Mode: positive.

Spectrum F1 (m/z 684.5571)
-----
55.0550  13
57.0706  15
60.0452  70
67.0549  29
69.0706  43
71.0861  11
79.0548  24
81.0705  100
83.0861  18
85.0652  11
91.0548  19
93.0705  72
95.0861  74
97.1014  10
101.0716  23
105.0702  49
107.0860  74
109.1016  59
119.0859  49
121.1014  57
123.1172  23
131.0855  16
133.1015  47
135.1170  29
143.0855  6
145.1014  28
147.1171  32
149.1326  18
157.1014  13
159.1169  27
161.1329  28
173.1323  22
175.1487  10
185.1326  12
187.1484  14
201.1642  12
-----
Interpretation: Small ions: 173.1323 C13H17+, 161.1329 C12H17+, 157.1014 C12H13+, 149.1326 C11H17+, 143.0855 C11H11+, 131.0855 C10H11+, 123.1172 C9H15+, 119.0859 C9H11+, 109.1016 C8H13+, 107.0860 C8H11+, 105.0702 C8H9+, 101.0716 C4H9N2O+, 97.1014 C7H13+, 95.0861 C7H11+, 93.0705 C7H9+, 91.0548 C7H7+, 85.0652 C5H9O+, 83.0861 C6H11+, 81.0705 C6H9+, 79.0548 C6H7+, 71.0861 C5H11+. Possible markers: 91.0548 (benzyl or tropylium). Retention time: 8.6 min.

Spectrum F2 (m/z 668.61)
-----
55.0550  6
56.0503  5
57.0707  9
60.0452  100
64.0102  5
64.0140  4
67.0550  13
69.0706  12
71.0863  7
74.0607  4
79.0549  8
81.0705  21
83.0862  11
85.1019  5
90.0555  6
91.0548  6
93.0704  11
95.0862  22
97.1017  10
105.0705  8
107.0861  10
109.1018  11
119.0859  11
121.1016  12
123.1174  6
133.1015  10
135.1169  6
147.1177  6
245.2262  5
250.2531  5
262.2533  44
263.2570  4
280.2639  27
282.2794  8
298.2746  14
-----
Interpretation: Small ions: 123.1174 C9H15+, 119.0859 C9H11+, 109.1018 C8H13+, 107.0861 C8H11+, 105.0705 C8H9+, 97.1017 C7H13+, 95.0862 C7H11+, 93.0704 C7H9+, 91.0548 C7H7+, 90.0555 C3H8NO2+. Retention time: 8.6 min.

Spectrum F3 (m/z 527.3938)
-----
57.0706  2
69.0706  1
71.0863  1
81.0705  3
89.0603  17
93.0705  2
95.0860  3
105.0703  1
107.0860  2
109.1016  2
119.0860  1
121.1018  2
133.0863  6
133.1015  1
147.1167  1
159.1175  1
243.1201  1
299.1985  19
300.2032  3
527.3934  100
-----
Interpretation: Small ions: 109.1016 C8H13+, 107.0860 C8H11+, 105.0703 C8H9+, 95.0860 C7H11+, 93.0705 C7H9+, 89.0603 C4H9O2+, 81.0705 C6H9+. Possible markers: 89.0603 (polyethylene glycol unit). Retention time: 8.5 min.

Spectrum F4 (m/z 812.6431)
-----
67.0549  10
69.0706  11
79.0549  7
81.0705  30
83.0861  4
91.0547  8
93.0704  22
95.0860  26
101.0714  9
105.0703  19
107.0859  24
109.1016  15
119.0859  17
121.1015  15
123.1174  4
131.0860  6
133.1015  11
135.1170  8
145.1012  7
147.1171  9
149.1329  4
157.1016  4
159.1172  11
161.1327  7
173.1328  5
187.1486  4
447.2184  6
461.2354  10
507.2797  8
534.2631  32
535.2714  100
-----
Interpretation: Small ions: 173.1328 C13H17+, 161.1327 C12H17+, 131.0860 C10H11+, 119.0859 C9H11+, 109.1016 C8H13+, 107.0859 C8H11+, 105.0703 C8H9+, 101.0714 C4H9N2O+, 95.0860 C7H11+, 93.0704 C7H9+, 91.0547 C7H7+, 81.0705 C6H9+. Retention time: 8.4 min.

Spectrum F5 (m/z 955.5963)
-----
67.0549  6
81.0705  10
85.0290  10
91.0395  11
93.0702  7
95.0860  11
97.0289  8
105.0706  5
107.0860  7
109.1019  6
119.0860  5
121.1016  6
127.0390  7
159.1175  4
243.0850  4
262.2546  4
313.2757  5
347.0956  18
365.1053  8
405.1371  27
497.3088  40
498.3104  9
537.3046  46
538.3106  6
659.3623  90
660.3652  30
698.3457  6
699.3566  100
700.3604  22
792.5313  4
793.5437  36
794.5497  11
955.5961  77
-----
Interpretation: Small ions: 127.0390 C6H7O3+, 107.0860 C8H11+, 97.0289 C5H5O2+, 95.0860 C7H11+, 93.0702 C7H9+, 91.0395 C3H7O3+, 85.0290 C4H5O2+, 81.0705 C6H9+. Retention time: 8.4 min.

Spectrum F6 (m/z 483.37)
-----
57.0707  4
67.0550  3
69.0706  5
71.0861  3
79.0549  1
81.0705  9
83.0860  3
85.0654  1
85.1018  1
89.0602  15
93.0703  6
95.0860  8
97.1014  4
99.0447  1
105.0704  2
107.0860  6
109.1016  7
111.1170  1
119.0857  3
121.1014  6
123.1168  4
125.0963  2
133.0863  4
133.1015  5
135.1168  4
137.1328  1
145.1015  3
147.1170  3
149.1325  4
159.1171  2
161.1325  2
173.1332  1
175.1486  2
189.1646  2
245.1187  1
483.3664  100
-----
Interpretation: Small ions: 173.1332 C13H17+, 161.1325 C12H17+, 149.1325 C11H17+, 137.1328 C10H17+, 125.0963 C8H13O+, 123.1168 C9H15+, 119.0857 C9H11+, 111.1170 C8H15+, 109.1016 C8H13+, 107.0860 C8H11+, 105.0704 C8H9+, 99.0447 C5H7O2+, 97.1014 C7H13+, 95.0860 C7H11+, 93.0703 C7H9+, 89.0602 C4H9O2+, 85.1018 C6H13+, 85.0654 C5H9O+, 83.0860 C6H11+, 81.0705 C6H9+, 71.0861 C5H11+. Possible markers: 89.0602 (polyethylene glycol unit). Retention time: 8.5 min.

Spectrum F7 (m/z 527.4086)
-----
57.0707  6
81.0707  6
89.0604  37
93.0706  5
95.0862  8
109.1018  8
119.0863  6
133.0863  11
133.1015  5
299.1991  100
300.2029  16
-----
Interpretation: Small ions: 109.1018 C8H13+, 95.0862 C7H11+. Retention time: 8.5 min.

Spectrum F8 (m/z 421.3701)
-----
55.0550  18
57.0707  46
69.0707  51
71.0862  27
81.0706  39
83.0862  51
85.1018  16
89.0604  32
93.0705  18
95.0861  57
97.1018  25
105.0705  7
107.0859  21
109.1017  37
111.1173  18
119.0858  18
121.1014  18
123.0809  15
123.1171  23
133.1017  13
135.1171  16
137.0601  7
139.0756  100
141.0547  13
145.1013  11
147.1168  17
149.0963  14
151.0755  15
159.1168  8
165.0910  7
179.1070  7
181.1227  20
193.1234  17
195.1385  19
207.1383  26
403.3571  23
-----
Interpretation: Small ions: 149.0963 C10H13O+, 141.0547 C7H9O3+, 139.0756 C8H11O2+, 137.0601 C8H9O2+, 123.1171 C9H15+, 123.0809 C8H11O+, 119.0858 C9H11+, 111.1173 C8H15+, 109.1017 C8H13+, 107.0859 C8H11+, 105.0705 C8H9+, 97.1018 C7H13+, 95.0861 C7H11+, 85.1018 C6H13+. Retention time: 8.6 min.

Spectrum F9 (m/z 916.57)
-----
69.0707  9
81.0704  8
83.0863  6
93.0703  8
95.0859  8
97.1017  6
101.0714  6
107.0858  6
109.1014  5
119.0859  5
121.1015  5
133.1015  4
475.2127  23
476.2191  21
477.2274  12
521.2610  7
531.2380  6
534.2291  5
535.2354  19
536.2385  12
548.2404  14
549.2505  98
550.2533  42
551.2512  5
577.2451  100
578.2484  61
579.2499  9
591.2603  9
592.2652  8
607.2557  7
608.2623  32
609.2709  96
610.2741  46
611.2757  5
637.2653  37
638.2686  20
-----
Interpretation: Small ions: 119.0859 C9H11+, 107.0858 C8H11+, 101.0714 C4H9N2O+, 97.1017 C7H13+, 95.0859 C7H11+, 93.0703 C7H9+, 81.0704 C6H9+. Retention time: 8.5 min.

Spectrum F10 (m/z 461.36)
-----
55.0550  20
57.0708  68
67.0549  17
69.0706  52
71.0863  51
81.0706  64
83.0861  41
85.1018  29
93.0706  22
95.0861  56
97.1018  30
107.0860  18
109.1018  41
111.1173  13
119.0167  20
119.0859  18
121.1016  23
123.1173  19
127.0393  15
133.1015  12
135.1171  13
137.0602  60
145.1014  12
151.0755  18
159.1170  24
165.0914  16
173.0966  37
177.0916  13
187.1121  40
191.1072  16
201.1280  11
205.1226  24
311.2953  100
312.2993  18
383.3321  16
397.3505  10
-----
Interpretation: Small ions: 165.0914 C10H13O2+, 137.0602 C8H9O2+, 127.0393 C6H7O3+, 123.1173 C9H15+, 119.0859 C9H11+, 111.1173 C8H15+, 109.1018 C8H13+, 107.0860 C8H11+, 97.1018 C7H13+, 95.0861 C7H11+, 83.0861 C6H11+. Retention time: 8.5 min.

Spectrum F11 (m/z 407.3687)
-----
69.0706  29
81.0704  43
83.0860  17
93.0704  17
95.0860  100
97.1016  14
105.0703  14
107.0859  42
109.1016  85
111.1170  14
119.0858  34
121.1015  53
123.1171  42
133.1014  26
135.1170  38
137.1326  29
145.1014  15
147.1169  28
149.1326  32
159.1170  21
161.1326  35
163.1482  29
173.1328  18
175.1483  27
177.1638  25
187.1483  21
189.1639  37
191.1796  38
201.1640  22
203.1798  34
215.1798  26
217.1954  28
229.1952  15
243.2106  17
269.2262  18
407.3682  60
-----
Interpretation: Small ions: 173.1328 C13H17+, 163.1482 C12H19+, 161.1326 C12H17+, 149.1326 C11H17+, 137.1326 C10H17+, 123.1171 C9H15+, 119.0858 C9H11+, 111.1170 C8H15+, 109.1016 C8H13+, 107.0859 C8H11+, 105.0703 C8H9+, 97.1016 C7H13+, 95.0860 C7H11+, 93.0704 C7H9+, 83.0860 C6H11+, 81.0704 C6H9+. Retention time: 8.4 min.

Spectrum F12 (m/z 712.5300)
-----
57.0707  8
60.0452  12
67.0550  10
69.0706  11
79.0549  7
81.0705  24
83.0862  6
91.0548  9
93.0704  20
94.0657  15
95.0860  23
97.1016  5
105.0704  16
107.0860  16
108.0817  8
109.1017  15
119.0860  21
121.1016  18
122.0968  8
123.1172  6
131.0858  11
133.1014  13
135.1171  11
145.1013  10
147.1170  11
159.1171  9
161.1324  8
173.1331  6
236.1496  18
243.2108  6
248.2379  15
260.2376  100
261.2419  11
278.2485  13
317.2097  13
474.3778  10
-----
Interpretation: Small ions: 173.1331 C13H17+, 161.1324 C12H17+, 131.0858 C10H11+, 123.1172 C9H15+, 122.0968 C8H12N+, 119.0860 C9H11+, 109.1017 C8H13+, 107.0860 C8H11+, 105.0704 C8H9+, 97.1016 C7H13+, 95.0860 C7H11+, 94.0657 C6H8N+, 93.0704 C7H9+, 91.0548 C7H7+, 83.0862 C6H11+, 81.0705 C6H9+. Retention time: 8.5 min.

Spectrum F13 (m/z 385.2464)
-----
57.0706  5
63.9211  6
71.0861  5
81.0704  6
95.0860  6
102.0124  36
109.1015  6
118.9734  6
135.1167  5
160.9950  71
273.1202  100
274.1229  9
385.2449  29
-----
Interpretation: Small ions: 109.1015 C8H13+, 95.0860 C7H11+, 81.0704 C6H9+. Retention time: 8.5 min.

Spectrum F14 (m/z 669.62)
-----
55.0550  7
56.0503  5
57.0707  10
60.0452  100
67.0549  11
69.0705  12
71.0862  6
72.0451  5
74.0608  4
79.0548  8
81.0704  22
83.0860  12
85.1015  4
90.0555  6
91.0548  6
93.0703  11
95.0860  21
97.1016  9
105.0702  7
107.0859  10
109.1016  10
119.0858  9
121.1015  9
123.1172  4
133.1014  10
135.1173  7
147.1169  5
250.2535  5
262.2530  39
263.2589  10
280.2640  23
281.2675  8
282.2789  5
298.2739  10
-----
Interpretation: Small ions: 119.0858 C9H11+, 109.1016 C8H13+, 107.0859 C8H11+, 105.0702 C8H9+, 97.1016 C7H13+, 95.0860 C7H11+, 93.0703 C7H9+, 91.0548 C7H7+, 90.0555 C3H8NO2+, 83.0860 C6H11+, 81.0704 C6H9+, 79.0548 C6H7+. Retention time: 8.6 min.

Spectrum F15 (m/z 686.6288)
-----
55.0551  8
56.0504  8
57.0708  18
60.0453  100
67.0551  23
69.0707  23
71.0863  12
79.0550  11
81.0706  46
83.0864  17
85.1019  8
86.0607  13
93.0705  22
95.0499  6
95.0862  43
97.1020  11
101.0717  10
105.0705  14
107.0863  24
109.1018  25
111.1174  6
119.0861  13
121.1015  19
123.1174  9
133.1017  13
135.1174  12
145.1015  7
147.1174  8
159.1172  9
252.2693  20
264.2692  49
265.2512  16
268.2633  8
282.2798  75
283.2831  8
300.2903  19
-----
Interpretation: Small ions: 123.1174 C9H15+, 119.0861 C9H11+, 111.1174 C8H15+, 109.1018 C8H13+, 105.0705 C8H9+, 93.0705 C7H9+. Retention time: 8.5 min.

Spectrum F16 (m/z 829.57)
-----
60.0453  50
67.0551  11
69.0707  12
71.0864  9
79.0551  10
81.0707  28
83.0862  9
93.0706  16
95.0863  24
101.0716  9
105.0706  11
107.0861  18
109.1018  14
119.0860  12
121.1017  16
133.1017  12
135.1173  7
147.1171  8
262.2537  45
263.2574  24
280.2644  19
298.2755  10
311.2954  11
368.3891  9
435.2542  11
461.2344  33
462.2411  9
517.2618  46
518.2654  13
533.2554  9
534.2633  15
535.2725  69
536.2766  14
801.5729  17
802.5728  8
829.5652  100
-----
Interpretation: Small ions: 119.0860 C9H11+, 109.1018 C8H13+, 107.0861 C8H11+, 101.0716 C4H9N2O+, 83.0862 C6H11+. Retention time: 8.4 min.

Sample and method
Species: Euphorbiaceae
Instrument: Q-Exactive Plus
Preparation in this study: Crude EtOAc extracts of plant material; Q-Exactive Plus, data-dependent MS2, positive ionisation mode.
Extract: ethyl acetate
Material: plant crude extract
Method: Q-Exactive Plus, ddMS2, positive mode
Setting: New Caledonia
Dataset: New Caledonian Euphorbiaceae part1
Tags: euphorbiaceae, new-caledonia
Accession: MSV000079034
